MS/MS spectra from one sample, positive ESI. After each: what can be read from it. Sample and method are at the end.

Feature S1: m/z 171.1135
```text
(84.081, 361)
(85.077, 315)
(86.097, 713) [C5H12N+ (C3H3NO2 lost)]
(98.097, 327)
(99.092, 467) [C5H11N2+ (C3H4O2 lost)]
(100.076, 411) [C5H10NO+ (C3H5NO lost)]
(100.112, 10000) [C6H14N+ (C2HNO2 lost)]
(111.092, 342)
(112.076, 461) [C6H10NO+ (C2H5NO lost)]
(114.092, 456) [C6H12NO+ (C2H3NO lost)]
(126.091, 384)
(128.107, 323)
(128.143, 460)
(142.123, 607)
(153.102, 795) [C8H13N2O+ (H2O lost)]
(153.138, 473)
(154.123, 497)
(171.112, 1832) [precursor]
```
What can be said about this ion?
C8H15N2O2+; most likely C8H14N2O2 as [M+H]+. No structure assigned. (p = 0.82). Retention 29 s.

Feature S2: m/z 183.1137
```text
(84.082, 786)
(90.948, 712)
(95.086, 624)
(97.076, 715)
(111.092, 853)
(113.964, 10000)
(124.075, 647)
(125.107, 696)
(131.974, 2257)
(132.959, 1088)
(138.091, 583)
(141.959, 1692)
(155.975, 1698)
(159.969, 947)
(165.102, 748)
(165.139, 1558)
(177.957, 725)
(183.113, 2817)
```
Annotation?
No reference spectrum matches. Formula: undetermined. Small ions: 111.092 C6H11N2+, 97.076 C5H9N2+, 95.086 C7H11+. Retention 29 s.

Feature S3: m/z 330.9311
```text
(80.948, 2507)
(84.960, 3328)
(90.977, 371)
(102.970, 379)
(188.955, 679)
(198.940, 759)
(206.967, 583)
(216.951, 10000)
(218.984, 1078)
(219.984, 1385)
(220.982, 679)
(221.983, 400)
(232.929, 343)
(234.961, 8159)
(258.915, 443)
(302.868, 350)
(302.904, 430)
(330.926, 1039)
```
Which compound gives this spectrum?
Likely inorganic or metal-containing ion. (p = 0.80). Retention 33 s.

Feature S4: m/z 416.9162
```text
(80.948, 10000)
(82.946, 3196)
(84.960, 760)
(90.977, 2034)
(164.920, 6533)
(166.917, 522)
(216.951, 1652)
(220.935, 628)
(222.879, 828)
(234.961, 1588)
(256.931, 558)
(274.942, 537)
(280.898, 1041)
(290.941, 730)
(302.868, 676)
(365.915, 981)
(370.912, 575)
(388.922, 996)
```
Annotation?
Likely inorganic or metal-containing ion. (p = 0.65). Retention 34 s.

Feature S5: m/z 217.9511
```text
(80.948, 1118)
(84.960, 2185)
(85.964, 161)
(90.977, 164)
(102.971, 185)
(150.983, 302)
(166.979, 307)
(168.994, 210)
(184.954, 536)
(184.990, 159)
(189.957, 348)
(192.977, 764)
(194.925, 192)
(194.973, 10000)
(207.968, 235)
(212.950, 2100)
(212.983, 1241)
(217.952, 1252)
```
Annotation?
Likely inorganic or metal-containing ion. (p = 0.80). Retention 34 s.

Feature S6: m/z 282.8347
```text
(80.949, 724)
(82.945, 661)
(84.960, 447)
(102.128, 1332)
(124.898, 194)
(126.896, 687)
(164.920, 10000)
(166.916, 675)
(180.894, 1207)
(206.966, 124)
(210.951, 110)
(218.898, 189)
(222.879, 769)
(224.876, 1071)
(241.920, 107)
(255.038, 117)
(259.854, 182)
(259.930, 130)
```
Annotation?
Likely inorganic or metal-containing ion. (p = 0.80). Retention 36 s.

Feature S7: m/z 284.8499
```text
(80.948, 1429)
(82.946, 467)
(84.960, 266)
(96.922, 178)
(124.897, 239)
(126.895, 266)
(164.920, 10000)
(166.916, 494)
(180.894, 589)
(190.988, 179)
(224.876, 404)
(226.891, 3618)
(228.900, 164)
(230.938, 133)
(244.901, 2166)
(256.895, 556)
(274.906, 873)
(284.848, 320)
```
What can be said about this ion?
Likely inorganic or metal-containing ion. (p = 0.80). Retention 38 s.

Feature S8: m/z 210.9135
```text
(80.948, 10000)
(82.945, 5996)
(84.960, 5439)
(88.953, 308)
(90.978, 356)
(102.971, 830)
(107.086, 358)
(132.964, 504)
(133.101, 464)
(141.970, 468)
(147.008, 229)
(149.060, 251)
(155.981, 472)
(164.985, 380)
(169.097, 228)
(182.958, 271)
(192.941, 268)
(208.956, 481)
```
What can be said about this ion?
Likely inorganic or metal-containing ion. (p = 0.80). Retention 38 s.

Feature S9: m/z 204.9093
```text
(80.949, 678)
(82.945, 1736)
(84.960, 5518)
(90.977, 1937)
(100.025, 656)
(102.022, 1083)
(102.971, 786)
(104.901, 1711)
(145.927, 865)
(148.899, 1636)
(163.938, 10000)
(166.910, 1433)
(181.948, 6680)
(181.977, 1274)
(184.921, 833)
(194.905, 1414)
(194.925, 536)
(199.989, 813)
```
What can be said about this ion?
Likely inorganic or metal-containing ion. (p = 0.80). Retention 38 s.

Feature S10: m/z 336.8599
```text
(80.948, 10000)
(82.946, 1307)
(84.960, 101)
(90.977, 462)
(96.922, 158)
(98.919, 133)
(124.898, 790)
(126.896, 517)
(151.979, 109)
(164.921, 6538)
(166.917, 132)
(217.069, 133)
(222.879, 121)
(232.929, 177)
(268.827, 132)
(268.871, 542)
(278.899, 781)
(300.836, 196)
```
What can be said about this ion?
Likely inorganic or metal-containing ion. (p = 0.80). Retention 39 s.

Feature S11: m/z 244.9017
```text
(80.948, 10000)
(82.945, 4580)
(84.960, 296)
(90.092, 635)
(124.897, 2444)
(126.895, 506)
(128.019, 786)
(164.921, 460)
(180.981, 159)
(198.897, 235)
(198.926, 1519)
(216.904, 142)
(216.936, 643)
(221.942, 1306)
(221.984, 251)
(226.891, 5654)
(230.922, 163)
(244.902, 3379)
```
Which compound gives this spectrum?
Likely inorganic or metal-containing ion. (p = 0.80). Retention 43 s.

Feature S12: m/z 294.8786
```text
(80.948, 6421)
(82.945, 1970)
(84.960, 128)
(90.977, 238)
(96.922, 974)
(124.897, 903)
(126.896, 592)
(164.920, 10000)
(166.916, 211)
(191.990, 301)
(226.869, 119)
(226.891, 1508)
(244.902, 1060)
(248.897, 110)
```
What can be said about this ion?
Likely inorganic or metal-containing ion. (p = 0.80). Retention 44 s.

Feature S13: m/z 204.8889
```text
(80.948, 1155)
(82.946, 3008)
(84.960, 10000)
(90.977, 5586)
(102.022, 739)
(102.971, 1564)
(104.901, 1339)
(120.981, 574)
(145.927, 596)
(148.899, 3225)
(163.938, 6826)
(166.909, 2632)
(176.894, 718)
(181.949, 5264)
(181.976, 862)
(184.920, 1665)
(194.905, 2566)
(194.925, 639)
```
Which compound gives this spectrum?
Likely inorganic or metal-containing ion. (p = 0.80). Retention 45 s.

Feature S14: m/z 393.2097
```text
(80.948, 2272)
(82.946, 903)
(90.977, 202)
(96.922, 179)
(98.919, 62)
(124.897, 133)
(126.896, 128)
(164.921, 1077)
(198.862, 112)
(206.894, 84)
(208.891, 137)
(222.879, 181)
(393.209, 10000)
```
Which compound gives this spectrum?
Best ion formula, uncertain: C16H34NaO9+. Another ion of the same compound would help confirm this. Retention 45 s.

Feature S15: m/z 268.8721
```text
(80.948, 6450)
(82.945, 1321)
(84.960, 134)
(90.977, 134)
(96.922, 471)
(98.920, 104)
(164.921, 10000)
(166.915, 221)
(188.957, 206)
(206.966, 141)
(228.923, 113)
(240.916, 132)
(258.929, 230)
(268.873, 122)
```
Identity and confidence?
Likely inorganic or metal-containing ion. (p = 0.80). Retention 47 s.

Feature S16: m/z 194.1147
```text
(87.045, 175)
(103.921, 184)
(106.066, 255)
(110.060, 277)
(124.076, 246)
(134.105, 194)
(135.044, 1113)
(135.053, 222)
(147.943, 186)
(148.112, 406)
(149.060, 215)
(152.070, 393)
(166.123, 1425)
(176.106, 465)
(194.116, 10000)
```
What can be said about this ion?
Best ion formula, uncertain: C9H17NNaO2+. Another ion of the same compound would help confirm this. Retention 221 s.

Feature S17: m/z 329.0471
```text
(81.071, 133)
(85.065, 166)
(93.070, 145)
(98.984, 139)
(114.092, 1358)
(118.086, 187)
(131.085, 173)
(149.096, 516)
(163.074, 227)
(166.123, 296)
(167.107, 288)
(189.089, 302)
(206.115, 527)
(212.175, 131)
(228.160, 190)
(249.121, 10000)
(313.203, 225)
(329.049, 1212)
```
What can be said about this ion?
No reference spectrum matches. Formula: undetermined. Small ions: 114.092 C6H12NO+. Retention 326 s.

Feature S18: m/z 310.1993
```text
(79.055, 81)
(81.070, 392) [C6H9+]
(101.060, 7827) [C5H9O2+]
(109.065, 222)
(140.038, 178)
(144.066, 108)
(152.108, 106)
(184.134, 97)
(250.178, 660) [C13H25NNaO2+ (C2H4O2 lost)]
(292.159, 101)
(293.139, 148)
(293.197, 114)
(310.199, 10000) [precursor]
```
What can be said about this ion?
Best ion formula, uncertain: C15H29NNaO4+. Another ion of the same compound would help confirm this. (p = 0.89). Retention 368 s.

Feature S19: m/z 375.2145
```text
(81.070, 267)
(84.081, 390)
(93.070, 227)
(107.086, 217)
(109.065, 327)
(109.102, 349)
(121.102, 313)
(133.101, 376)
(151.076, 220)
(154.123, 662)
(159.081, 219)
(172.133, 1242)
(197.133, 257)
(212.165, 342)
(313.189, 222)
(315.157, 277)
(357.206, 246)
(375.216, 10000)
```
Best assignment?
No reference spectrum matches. Formula: undetermined. Neutral losses: H2O to 357.206. Small ions: 154.123 C9H16NO+, 151.076 C9H11O2+, 133.101 C10H13+, 109.102 C8H13+, 109.065 C7H9O+, 107.086 C8H11+, 93.070 C7H9+, 84.081 C5H10N+, 81.070 C6H9+. Possible markers: 84.081 (lysine or pipecolate immonium). Retention 396 s.

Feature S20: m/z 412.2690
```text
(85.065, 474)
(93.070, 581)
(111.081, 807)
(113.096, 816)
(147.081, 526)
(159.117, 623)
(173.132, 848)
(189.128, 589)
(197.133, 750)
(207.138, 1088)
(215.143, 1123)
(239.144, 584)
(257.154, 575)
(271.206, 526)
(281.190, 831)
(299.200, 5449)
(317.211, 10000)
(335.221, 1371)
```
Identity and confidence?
C22H38NO6+; most likely C22H34O6 as [M+NH4]+. No structure assigned. Retention 417 s.

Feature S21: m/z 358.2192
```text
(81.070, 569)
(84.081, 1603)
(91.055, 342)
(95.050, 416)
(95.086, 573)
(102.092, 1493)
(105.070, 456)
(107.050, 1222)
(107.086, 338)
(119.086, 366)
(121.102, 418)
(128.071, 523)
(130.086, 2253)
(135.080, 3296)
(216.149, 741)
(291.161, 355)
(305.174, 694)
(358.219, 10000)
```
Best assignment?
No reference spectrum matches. Formula: undetermined. Small ions: 135.080 C9H11O+, 130.086 C6H12NO2+, 128.071 C6H10NO2+, 119.086 C9H11+, 107.086 C8H11+, 107.050 C7H7O+, 105.070 C8H9+, 102.092 C5H12NO+, 95.086 C7H11+, 95.050 C6H7O+, 91.055 C7H7+, 84.081 C5H10N+, 81.070 C6H9+. Possible markers: 84.081 (lysine or pipecolate immonium). Retention 448 s.

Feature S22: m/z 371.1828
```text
(81.070, 536) [C6H9+]
(95.086, 524) [C7H11+]
(107.086, 441) [C8H11+]
(109.102, 380) [C8H13+]
(123.117, 555) [C9H15+]
(124.121, 325)
(133.101, 401) [C10H13+]
(144.065, 544)
(147.080, 440) [C10H11O+]
(148.120, 391)
(154.123, 590)
(161.096, 299) [C11H13O+]
(173.131, 311)
(185.132, 322)
(194.115, 536)
(309.053, 291)
(353.170, 1566)
(371.183, 10000) [precursor]
```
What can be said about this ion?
Best ion formula, uncertain: C20H28NaO5+. (p = 0.59). Retention 456 s.

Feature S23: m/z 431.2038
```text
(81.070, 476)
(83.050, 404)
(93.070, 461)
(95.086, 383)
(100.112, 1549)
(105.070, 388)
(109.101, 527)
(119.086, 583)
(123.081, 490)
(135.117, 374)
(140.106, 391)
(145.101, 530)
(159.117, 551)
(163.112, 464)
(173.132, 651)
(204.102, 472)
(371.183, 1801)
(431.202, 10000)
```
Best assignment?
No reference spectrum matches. Formula: undetermined. Neutral losses: C2H4O2 to 371.183. Small ions: 145.101 C11H13+, 135.117 C10H15+, 123.081 C8H11O+, 119.086 C9H11+, 109.101 C8H13+, 105.070 C8H9+, 100.112 C6H14N+, 95.086 C7H11+, 93.070 C7H9+, 83.050 C5H7O+, 81.070 C6H9+. Retention 462 s.

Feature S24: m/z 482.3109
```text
(87.045, 4131) [C4H7O2+]
(93.070, 1361) [C7H9+]
(107.086, 1296) [C8H11+]
(111.081, 1838) [C7H11O+]
(125.096, 1956) [C8H13O+]
(147.081, 1312) [C10H11O+]
(155.086, 1149) [C12H11+]
(187.112, 1324) [C13H15O+]
(197.133, 1726) [C15H17+]
(211.149, 1289) [C16H19+]
(215.143, 2346) [C15H19O+]
(221.133, 1512) [C17H17+]
(239.143, 4021) [C17H19O+]
(239.180, 1141) [C18H23+]
(253.196, 1938) [C19H25+]
(281.190, 3174)
(299.201, 3547)
(359.222, 10000)
```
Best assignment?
C26H44NO7+; most likely C26H40O7 as [M+NH4]+. No structure assigned. Likely class: Prenol lipids. (p = 0.92). Retention 493 s.

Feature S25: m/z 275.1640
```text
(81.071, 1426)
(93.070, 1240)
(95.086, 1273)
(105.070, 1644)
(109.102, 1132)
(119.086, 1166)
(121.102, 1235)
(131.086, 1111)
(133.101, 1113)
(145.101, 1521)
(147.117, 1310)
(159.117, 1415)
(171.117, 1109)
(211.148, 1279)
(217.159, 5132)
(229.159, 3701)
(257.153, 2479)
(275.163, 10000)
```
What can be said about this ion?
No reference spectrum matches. Formula: undetermined. Neutral losses: H2O to 257.153, CH2O2 to 229.159, CH2O2 + H2O to 211.148. Small ions: 171.117 C13H15+, 159.117 C12H15+, 147.117 C11H15+, 145.101 C11H13+, 131.086 C10H11+, 119.086 C9H11+, 109.102 C8H13+, 105.070 C8H9+, 95.086 C7H11+, 93.070 C7H9+, 81.071 C6H9+. Retention 501 s.

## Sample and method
Source given for the study: environmental samples
MS platform: Q Exactive
Study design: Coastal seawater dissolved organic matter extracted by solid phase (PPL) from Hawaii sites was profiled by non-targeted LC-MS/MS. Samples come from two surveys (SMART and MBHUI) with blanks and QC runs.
Preparation in this study: Seawater dissolved organic matter extracted on PPL solid-phase cartridges; analysed by LC-MS/MS on a Q Exactive.
Material: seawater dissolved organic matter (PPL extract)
Extract: PPL solid phase extraction
Setting: coastal survey (MBHUI)
Data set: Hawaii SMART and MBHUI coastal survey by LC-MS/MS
